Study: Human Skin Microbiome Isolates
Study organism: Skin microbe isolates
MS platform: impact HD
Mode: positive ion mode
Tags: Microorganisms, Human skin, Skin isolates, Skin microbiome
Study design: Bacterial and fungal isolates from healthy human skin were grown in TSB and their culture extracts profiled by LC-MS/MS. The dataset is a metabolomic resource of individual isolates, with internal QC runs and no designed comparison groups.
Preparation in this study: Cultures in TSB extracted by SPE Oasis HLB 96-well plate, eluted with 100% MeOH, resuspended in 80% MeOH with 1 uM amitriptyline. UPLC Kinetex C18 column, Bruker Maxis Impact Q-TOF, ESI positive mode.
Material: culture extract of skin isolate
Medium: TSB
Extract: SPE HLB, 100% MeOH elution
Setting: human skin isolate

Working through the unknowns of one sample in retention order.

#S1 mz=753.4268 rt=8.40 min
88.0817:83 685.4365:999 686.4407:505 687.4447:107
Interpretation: Candidate ion formulas, none certain: C40H67O9P2+ 0.15. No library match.

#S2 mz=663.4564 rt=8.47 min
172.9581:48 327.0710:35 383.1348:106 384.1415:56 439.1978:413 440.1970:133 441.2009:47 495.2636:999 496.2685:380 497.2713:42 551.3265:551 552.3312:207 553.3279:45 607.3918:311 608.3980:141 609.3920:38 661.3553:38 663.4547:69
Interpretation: Likely Tris(2,4-di-tert-butylphenyl)phosphate, CC(C)(C)c1ccc(OP(=O)(Oc2ccc(C(C)(C)C)cc2C(C)(C)C)Oc2ccc(C(C)(C)C)cc2C(C)(C)C)c(C(C)(C)C)c1 (C42H63O4P, [M+H]+).

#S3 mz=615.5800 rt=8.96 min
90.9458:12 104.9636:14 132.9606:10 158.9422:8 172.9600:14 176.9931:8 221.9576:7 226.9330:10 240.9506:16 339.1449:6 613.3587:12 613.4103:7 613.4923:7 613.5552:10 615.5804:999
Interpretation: Reads as inorganic or metal-containing ion. (p = 0.80)

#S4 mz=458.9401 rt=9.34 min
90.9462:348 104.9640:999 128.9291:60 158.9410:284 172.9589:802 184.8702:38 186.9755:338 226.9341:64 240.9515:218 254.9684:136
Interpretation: Reads as inorganic or metal-containing ion. (p = 0.80)

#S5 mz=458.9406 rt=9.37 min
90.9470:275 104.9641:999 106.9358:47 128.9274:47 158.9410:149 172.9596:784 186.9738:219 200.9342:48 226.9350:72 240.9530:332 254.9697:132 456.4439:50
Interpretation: Reads as inorganic or metal-containing ion. (p = 0.80)

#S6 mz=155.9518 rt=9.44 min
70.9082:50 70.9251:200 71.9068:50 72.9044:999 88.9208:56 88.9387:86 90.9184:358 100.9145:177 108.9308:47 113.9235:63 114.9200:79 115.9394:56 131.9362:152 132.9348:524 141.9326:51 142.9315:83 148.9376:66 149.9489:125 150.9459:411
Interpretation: Reads as inorganic or metal-containing ion. (p = 0.80)

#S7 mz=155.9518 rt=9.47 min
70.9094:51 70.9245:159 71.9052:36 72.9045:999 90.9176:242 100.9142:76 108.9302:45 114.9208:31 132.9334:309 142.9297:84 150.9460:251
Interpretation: Reads as inorganic or metal-containing ion. (p = 0.80)

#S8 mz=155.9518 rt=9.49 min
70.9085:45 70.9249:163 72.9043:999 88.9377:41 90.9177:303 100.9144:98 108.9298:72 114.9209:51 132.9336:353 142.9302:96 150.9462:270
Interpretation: Reads as inorganic or metal-containing ion. (p = 0.80)

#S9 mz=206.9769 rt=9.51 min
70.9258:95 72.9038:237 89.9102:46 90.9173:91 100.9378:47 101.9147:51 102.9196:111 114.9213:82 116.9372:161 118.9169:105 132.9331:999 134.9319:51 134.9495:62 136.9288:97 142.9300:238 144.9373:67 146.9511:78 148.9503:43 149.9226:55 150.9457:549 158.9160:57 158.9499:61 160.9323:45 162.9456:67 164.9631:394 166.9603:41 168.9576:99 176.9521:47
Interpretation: Reads as inorganic or metal-containing ion. (p = 0.80)

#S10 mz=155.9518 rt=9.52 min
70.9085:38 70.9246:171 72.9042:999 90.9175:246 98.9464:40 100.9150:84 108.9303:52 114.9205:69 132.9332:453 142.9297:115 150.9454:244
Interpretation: Reads as inorganic or metal-containing ion. (p = 0.80)

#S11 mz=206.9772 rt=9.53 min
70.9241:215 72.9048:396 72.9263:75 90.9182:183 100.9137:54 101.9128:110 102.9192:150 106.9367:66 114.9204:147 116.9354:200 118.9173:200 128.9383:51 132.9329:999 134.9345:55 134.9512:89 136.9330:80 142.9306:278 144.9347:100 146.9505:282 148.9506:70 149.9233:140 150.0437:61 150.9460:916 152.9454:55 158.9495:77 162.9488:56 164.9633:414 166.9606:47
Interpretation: Reads as inorganic or metal-containing ion. (p = 0.80)

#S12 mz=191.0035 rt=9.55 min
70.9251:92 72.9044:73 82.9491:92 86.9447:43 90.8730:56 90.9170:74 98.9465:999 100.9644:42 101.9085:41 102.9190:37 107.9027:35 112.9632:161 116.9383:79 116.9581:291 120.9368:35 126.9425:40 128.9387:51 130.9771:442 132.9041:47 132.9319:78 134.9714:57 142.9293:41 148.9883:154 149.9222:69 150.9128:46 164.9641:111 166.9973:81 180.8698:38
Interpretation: Reads as inorganic or metal-containing ion. (p = 0.80)

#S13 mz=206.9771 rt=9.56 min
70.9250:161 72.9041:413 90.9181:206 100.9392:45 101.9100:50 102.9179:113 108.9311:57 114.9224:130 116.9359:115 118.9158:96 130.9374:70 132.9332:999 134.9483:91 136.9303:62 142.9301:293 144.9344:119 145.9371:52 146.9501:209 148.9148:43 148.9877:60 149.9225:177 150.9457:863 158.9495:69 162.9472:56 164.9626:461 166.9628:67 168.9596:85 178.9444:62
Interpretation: Reads as inorganic or metal-containing ion. (p = 0.80)

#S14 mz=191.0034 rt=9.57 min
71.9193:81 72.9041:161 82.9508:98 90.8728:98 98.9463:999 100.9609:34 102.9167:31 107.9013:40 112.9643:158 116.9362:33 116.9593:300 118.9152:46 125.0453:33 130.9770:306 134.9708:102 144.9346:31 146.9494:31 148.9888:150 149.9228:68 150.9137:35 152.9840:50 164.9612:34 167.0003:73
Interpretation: Reads as inorganic or metal-containing ion. (p = 0.80)

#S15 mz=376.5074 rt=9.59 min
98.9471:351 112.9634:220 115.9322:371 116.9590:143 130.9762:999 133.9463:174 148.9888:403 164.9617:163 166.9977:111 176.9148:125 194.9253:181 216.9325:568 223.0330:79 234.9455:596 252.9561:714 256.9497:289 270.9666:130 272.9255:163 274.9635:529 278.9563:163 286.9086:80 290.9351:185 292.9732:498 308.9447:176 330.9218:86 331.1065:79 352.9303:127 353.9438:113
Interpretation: Reads as inorganic or metal-containing ion. (p = 0.80)

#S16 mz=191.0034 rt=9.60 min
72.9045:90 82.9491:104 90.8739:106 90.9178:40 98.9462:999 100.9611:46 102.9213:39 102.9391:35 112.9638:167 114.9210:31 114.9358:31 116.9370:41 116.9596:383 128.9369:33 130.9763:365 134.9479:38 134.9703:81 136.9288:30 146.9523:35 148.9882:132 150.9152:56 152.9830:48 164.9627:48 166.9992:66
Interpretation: Reads as inorganic or metal-containing ion. (p = 0.80)

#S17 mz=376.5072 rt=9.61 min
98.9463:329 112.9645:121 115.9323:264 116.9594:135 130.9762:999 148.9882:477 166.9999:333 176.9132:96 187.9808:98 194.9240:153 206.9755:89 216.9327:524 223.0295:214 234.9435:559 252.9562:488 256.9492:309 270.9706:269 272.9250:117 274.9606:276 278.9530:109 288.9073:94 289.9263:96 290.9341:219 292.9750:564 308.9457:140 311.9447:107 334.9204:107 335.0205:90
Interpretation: Reads as inorganic or metal-containing ion. (p = 0.80)

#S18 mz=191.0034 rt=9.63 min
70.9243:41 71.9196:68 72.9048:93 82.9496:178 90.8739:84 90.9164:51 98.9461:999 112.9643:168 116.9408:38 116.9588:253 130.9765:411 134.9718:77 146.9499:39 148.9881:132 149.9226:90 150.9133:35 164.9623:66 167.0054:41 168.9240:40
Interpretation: Reads as inorganic or metal-containing ion. (p = 0.80)

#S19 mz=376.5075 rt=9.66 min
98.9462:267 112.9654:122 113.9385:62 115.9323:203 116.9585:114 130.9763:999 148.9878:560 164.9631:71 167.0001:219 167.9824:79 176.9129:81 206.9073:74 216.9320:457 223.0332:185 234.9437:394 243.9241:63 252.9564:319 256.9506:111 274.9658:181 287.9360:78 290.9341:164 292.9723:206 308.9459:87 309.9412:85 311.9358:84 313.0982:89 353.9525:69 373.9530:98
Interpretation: Reads as inorganic or metal-containing ion. (p = 0.80)
